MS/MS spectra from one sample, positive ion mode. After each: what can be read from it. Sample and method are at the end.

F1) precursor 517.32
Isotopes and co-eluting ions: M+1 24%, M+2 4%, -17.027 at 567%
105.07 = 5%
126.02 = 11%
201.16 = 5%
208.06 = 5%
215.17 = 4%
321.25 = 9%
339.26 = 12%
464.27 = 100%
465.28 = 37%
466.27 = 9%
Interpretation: Ion formula probably C27H49O7S+. The call may need more than this one scan. Confidence 0.67. Retention time: 7.5 min. Energy setting: 15.

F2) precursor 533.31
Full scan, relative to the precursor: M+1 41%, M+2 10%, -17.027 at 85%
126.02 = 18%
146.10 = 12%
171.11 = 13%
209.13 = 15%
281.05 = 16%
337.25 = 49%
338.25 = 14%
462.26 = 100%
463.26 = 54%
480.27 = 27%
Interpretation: Ion formula probably C27H49O8S+. The call may need more than this one scan. Retention time: 8.8 min. Energy setting: 15.

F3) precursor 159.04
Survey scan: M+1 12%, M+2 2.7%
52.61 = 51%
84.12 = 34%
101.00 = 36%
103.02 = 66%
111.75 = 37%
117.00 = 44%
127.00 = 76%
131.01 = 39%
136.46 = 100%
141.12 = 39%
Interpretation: Ion formula probably C10H7O2+. The call may need more than this one scan. Retention time: 2.4 min. Energy setting: 15.

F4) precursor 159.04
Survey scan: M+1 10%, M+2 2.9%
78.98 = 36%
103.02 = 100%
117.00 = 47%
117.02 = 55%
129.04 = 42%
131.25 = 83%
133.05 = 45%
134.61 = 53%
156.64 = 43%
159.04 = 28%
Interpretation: Ion formula probably C10H7O2+. The call may need more than this one scan. Retention time: 6.2 min. Energy setting: 15.

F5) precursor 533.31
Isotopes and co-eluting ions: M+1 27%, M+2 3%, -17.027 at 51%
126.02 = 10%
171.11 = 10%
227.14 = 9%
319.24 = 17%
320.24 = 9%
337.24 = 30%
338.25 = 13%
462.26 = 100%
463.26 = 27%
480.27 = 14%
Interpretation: [M+H]+ of C27H48O8S; a weak lead is CC(CCCC(C)(O)COS(=O)(=O)O)C1CCC2C3C(O)CC4CC(O)CCC4(C)C3CC(O)C12C or something close to it. The call may need more than this one scan. Confidence 0.60. Retention time: 8.6 min. Energy setting: 15.

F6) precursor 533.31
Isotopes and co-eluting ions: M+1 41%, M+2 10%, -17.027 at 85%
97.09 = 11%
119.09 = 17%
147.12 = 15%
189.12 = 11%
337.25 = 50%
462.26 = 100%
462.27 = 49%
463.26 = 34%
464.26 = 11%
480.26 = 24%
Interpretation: Ion formula probably C27H49O8S+. The call may need more than this one scan. Retention time: 8.8 min. Energy setting: 15.

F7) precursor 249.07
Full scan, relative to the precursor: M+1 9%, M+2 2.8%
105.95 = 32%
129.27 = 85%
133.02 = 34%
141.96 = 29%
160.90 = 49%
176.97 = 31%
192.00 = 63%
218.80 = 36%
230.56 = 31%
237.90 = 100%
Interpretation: Ion formula probably C8H13N2O7+. The call may need more than this one scan. Retention time: 4.6 min. Energy setting: 15.

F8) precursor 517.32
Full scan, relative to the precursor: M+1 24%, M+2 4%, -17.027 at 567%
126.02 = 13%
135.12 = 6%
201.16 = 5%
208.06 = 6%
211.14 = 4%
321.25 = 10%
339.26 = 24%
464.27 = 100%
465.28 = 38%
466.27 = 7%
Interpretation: Ion formula probably C27H49O7S+. The call may need more than this one scan. Retention time: 7.5 min. Energy setting: 15.

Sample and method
Instrument: Waters SYNAPT G2-S
